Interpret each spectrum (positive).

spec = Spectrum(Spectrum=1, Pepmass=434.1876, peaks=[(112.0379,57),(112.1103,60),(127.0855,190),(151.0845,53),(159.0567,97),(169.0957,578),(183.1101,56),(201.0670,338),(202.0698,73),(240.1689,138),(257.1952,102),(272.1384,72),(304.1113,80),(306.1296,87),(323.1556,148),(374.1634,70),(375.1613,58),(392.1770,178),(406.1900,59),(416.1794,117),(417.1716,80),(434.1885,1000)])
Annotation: Ranked ion formulas (unconfirmed): C19H29N3NaO7+, score 0.08. Losses from the precursor: CO to 406.1900, C2H4O2 to 374.1634. Fragments with one fitting formula: 127.0855 C6H11N2O+, 112.1103 C7H14N+, 112.0379 C5H6NO2+. Retention time: 25 s.

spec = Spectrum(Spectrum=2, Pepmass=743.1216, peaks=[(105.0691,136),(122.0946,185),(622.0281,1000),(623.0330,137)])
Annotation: Fragments with one fitting formula: 122.0946 C8H12N+, 105.0691 C8H9+. Retention time: 43 s.

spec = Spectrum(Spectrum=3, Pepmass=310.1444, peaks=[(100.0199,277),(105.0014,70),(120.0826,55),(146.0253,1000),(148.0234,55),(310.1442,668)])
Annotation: Likely formula C16H23NO3S ([M+H]+, ion C16H24NO3S+). A better scan would help confirm this. Retention time: 143 s.
Fragment ions: 100.0199: C4H6NS+ | 120.0826: C5H14NS+ loss of C11H10O3 | 146.0253: C5H8NO2S+ loss of C11H16O | 310.1442: C16H24NO3S+ precursor
Ranked candidates for C16H23NO3S [M+H]+: CCC(C)(C)c1ccc(OCC2NC(C(=O)O)CS2)cc1, p=13% | Cc1ccc(C(C)(C)C)c(OCC2NC(C(=O)O)CS2)c1, p=3% | something else, p=84%

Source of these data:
Source: Mus musculus
Mass spectrometer: maXis
Time: post-injection day 9
Latitude and longitude as deposited: 34.15 N, 118.14 W
Genotype: ChAT-Cre
Material: fecal pellet
Method: C18 UHPLC maXis positive
Treatment: control (no stimulation)
Extract: 50% methanol
Dataset: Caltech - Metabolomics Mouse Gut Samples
